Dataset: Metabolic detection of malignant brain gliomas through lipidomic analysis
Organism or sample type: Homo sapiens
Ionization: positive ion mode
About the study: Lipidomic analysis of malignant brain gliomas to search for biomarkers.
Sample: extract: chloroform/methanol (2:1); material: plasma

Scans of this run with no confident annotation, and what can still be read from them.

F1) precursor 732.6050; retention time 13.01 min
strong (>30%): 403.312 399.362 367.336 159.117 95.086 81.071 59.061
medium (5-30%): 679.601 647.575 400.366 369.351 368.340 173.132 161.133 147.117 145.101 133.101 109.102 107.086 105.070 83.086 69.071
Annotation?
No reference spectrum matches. No formula scored well. Fragments with one fitting formula: 161.133 C12H17+, 147.117 C11H15+, 133.101 C10H13+, 109.102 C8H13+, 107.086 C8H11+, 105.070 C8H9+, 95.086 C7H11+, 83.086 C6H11+, 81.071 C6H9+, 69.071 C5H9+, 59.061 C2H7N2+.

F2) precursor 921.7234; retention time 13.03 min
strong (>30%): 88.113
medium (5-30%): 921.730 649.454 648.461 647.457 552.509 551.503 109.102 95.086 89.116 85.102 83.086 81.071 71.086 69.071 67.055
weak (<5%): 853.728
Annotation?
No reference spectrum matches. No formula scored well. Fragments with one fitting formula: 109.102 C8H13+, 95.086 C7H11+, 88.113 C5H14N+, 85.102 C6H13+, 83.086 C6H11+, 81.071 C6H9+, 71.086 C5H11+, 69.071 C5H9+, 67.055 C5H7+.

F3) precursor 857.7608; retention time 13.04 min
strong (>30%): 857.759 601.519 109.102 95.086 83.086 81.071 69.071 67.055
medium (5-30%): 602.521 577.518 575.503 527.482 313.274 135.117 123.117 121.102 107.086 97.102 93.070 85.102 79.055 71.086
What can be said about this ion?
C55H101O6+; most likely C55H100O6 as [M+H]+. No structure assigned.
Annotated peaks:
67.055 C5H7+
69.071 C5H9+
71.086 C5H11+
79.055 C6H7+
81.071 C6H9+
83.086 C6H11+
85.102 C6H13+
93.070 C7H9+
95.086 C7H11+
97.102 C7H13+
107.086 C8H11+
109.102 C8H13+
121.102 C9H13+
123.117 C9H15+
135.117 C10H15+
313.274 C19H37O3+
527.482 C36H63O2+
575.503 C37H67O4+
577.518 C37H69O4+
601.519 C39H69O4+
857.759 precursor

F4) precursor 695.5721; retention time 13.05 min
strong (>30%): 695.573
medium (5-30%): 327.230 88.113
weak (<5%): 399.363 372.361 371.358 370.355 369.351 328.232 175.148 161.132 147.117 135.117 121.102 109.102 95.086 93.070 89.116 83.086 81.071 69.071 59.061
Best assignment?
A weak lead: CE 20:4, C47H76O2, [M+Na]+.
Annotated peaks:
69.071 C5H9+
81.071 C6H9+
83.086 C6H11+
93.070 C7H9+
95.086 C7H11+
109.102 C8H13+
121.102 C9H13+
135.117 C10H15+
147.117 C11H15+
161.132 C12H17+
175.148 C13H19+
327.230 C20H32NaO2+
695.573 precursor

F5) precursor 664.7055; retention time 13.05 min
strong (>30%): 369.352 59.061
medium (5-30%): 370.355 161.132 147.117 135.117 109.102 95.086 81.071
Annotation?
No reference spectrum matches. No formula scored well. Fragments with one fitting formula: 147.117 C11H15+, 135.117 C10H15+, 109.102 C8H13+, 95.086 C7H11+, 81.071 C6H9+, 59.061 C2H7N2+.

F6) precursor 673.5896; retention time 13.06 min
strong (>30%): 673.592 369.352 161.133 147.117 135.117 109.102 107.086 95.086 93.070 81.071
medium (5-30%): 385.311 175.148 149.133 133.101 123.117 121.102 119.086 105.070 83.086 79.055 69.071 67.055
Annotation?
Probably CE 20:4, C47H76O2, as [M+H]+.
Annotated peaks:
67.055 C5H7+
69.071 C5H9+
79.055 C6H7+
81.071 C6H9+
83.086 C6H11+
93.070 C7H9+
95.086 C7H11+
105.070 C8H9+
107.086 C8H11+
109.102 C8H13+
119.086 C9H11+
121.102 C9H13+
123.117 C9H15+
133.101 C10H13+
135.117 C10H15+
147.117 C11H15+
149.133 C11H17+
161.133 C12H17+
175.148 C13H19+
369.352 C27H45+
385.311 C26H41O2+
673.592 precursor

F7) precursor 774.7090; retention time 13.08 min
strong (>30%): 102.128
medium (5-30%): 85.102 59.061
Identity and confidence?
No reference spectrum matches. No formula scored well. Fragments with one fitting formula: 102.128 C6H16N+, 85.102 C6H13+, 59.061 C2H7N2+.

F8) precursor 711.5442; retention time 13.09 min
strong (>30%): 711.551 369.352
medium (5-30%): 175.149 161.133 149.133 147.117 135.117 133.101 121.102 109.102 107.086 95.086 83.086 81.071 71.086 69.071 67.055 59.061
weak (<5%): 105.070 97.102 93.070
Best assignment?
A weak lead: CE 20:4, C47H76O2, [M+K]+. This ion alone may not settle the call.
Annotated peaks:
67.055 C5H7+
69.071 C5H9+
71.086 C5H11+
81.071 C6H9+
83.086 C6H11+
93.070 C7H9+
95.086 C7H11+
97.102 C7H13+
105.070 C8H9+
107.086 C8H11+
109.102 C8H13+
121.102 C9H13+
133.101 C10H13+
135.117 C10H15+
147.117 C11H15+
149.133 C11H17+
161.133 C12H17+
175.149 C13H19+
369.352 C27H45+
711.551 precursor

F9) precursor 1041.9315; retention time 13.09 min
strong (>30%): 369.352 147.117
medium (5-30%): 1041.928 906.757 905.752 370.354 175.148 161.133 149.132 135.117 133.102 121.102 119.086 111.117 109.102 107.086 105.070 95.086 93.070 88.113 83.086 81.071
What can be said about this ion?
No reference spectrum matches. No formula scored well. Fragments with one fitting formula: 135.117 C10H15+, 133.102 C10H13+, 121.102 C9H13+, 119.086 C9H11+, 111.117 C8H15+, 109.102 C8H13+, 107.086 C8H11+, 105.070 C8H9+, 95.086 C7H11+, 93.070 C7H9+, 88.113 C5H14N+, 83.086 C6H11+, 81.071 C6H9+.

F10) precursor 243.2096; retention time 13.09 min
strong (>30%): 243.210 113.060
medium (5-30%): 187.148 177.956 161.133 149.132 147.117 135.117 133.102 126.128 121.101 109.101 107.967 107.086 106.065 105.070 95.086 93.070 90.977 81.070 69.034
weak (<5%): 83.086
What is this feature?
Composition C18H27+; not identified further.
Ranked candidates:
CC12CC=C3C4=C(CCCC4)CCC3C1CCC2 as [M+H]+, p=26%
CC12CCC3C4CCCC=C4CCC3C1CCC2O as [M+H-H2O]+, p=7%
other, p=67%
Annotated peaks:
81.070 C6H9+
83.086 C6H11+
93.070 C7H9+
95.086 C7H11+
105.070 C8H9+
107.086 C8H11+
109.101 C8H13+
121.101 C9H13+
133.102 C10H13+
135.117 C10H15+
147.117 C11H15+ (C7H12 lost)
149.132 C11H17+ (C7H10 lost)
161.133 C12H17+ (C6H10 lost)
187.148 C14H19+ (C4H8 lost)
243.210 precursor

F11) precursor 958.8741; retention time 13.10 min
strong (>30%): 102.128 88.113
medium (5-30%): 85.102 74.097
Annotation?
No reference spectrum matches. No formula scored well. Fragments with one fitting formula: 102.128 C6H16N+, 88.113 C5H14N+, 85.102 C6H13+, 74.097 C4H12N+.

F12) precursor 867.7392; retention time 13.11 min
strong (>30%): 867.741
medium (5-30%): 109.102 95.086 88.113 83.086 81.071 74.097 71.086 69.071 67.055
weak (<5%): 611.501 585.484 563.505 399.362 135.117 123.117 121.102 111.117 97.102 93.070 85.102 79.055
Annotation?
C54H100NaO6+; most likely C54H100O6 as [M+Na]+. No structure assigned. Likely class: Glycerolipids.
Annotated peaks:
67.055 C5H7+
69.071 C5H9+
71.086 C5H11+
79.055 C6H7+
81.071 C6H9+
83.086 C6H11+
85.102 C6H13+
93.070 C7H9+
95.086 C7H11+
97.102 C7H13+
109.102 C8H13+
111.117 C8H15+
121.102 C9H13+
123.117 C9H15+
135.117 C10H15+
585.484 C36H66NaO4+
611.501 C38H68NaO4+
867.741 precursor

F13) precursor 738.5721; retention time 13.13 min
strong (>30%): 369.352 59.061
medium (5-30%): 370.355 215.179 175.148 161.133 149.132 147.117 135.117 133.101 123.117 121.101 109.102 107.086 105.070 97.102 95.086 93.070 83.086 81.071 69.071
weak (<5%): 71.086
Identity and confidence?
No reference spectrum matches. No formula scored well. Fragments with one fitting formula: 135.117 C10H15+, 133.101 C10H13+, 123.117 C9H15+, 121.101 C9H13+, 109.102 C8H13+, 107.086 C8H11+, 105.070 C8H9+, 97.102 C7H13+, 95.086 C7H11+, 93.070 C7H9+, 83.086 C6H11+, 81.071 C6H9+, 69.071 C5H9+, 59.061 C2H7N2+.

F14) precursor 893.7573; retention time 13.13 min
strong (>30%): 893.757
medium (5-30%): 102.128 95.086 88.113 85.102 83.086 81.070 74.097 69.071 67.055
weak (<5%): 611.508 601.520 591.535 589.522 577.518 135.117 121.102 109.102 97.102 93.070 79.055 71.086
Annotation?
Composition C56H102NaO6+; not identified further. Likely class: Glycerolipids.
Annotated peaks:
67.055 C5H7+
69.071 C5H9+
71.086 C5H11+
79.055 C6H7+
81.070 C6H9+
83.086 C6H11+
85.102 C6H13+
93.070 C7H9+
95.086 C7H11+
97.102 C7H13+
109.102 C8H13+
121.102 C9H13+
135.117 C10H15+
893.757 precursor

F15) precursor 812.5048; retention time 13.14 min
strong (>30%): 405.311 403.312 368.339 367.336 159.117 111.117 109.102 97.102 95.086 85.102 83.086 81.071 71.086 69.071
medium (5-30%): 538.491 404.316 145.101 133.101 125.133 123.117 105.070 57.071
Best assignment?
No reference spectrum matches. No formula scored well. Fragments with one fitting formula: 145.101 C11H13+, 133.101 C10H13+, 125.133 C9H17+, 123.117 C9H15+, 111.117 C8H15+, 109.102 C8H13+, 105.070 C8H9+, 97.102 C7H13+, 95.086 C7H11+, 85.102 C6H13+, 83.086 C6H11+, 81.071 C6H9+, 71.086 C5H11+, 69.071 C5H9+, 57.071 C4H9+.

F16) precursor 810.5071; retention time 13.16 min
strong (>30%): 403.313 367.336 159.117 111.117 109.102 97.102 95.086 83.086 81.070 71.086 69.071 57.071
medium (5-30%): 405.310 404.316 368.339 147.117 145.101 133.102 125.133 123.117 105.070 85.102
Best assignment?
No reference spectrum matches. No formula scored well. Fragments with one fitting formula: 147.117 C11H15+, 133.102 C10H13+, 125.133 C9H17+, 123.117 C9H15+, 111.117 C8H15+, 109.102 C8H13+, 105.070 C8H9+, 97.102 C7H13+, 95.086 C7H11+, 85.102 C6H13+, 83.086 C6H11+, 81.070 C6H9+, 71.086 C5H11+, 69.071 C5H9+, 57.071 C4H9+.

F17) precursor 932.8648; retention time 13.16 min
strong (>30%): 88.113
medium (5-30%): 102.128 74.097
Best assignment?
Tentative composition C59H114NO6+.

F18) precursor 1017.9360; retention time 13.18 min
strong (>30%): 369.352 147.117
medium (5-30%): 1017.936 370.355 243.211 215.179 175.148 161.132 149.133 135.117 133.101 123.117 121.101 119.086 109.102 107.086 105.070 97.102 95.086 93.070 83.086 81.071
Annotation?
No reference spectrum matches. No formula scored well. Fragments with one fitting formula: 147.117 C11H15+, 135.117 C10H15+, 133.101 C10H13+, 123.117 C9H15+, 121.101 C9H13+, 119.086 C9H11+, 109.102 C8H13+, 107.086 C8H11+, 105.070 C8H9+, 97.102 C7H13+, 95.086 C7H11+, 93.070 C7H9+, 83.086 C6H11+, 81.071 C6H9+.

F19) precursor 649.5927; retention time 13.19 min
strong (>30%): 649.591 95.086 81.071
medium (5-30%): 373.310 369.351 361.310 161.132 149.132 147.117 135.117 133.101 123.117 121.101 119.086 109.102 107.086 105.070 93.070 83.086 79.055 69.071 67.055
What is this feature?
A weak lead: CE 18:2, C45H76O2, [M+H]+.
Annotated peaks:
67.055 C5H7+
69.071 C5H9+
79.055 C6H7+
81.071 C6H9+
83.086 C6H11+
93.070 C7H9+
95.086 C7H11+
105.070 C8H9+
107.086 C8H11+
109.102 C8H13+
119.086 C9H11+
121.101 C9H13+
123.117 C9H15+
133.101 C10H13+
135.117 C10H15+
147.117 C11H15+
149.132 C11H17+
161.132 C12H17+
361.310 C24H41O2+
369.351 C27H45+
373.310 C25H41O2+
649.591 precursor

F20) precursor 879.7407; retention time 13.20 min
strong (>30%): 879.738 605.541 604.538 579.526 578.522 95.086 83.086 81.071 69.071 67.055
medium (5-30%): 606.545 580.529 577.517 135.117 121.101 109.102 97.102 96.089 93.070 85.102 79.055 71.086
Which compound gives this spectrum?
Tentative composition C55H100NaO6+. Likely class: Glycerolipids. A better scan would help confirm this.
Annotated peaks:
67.055 C5H7+
69.071 C5H9+
71.086 C5H11+
79.055 C6H7+
81.071 C6H9+
83.086 C6H11+
85.102 C6H13+
93.070 C7H9+
95.086 C7H11+
97.102 C7H13+
109.102 C8H13+
121.101 C9H13+
135.117 C10H15+
879.738 precursor

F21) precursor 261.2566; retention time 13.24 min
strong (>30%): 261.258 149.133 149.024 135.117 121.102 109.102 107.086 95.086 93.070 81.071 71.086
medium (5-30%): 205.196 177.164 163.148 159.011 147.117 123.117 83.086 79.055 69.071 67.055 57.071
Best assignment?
Tentative composition C19H33+.
Annotated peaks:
57.071 C4H9+
67.055 C5H7+
69.071 C5H9+
71.086 C5H11+
79.055 C6H7+
81.071 C6H9+
83.086 C6H11+
93.070 C7H9+
95.086 C7H11+
107.086 C8H11+
109.102 C8H13+
121.102 C9H13+
123.117 C9H15+
135.117 C10H15+
147.117 C11H15+
149.133 C11H17+
163.148 C12H19+ (C7H14 lost)
177.164 C13H21+ (C6H12 lost)
205.196 C15H25+ (C4H8 lost)
261.258 precursor

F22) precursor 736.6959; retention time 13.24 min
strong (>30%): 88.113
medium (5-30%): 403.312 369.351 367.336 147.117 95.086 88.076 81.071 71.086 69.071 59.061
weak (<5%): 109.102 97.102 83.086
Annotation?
Tentative composition C50H90NO2+.
Annotated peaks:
69.071 C5H9+
71.086 C5H11+
81.071 C6H9+
83.086 C6H11+
95.086 C7H11+
97.102 C7H13+
109.102 C8H13+
147.117 C11H15+
367.336 C27H43+
369.351 C27H45+
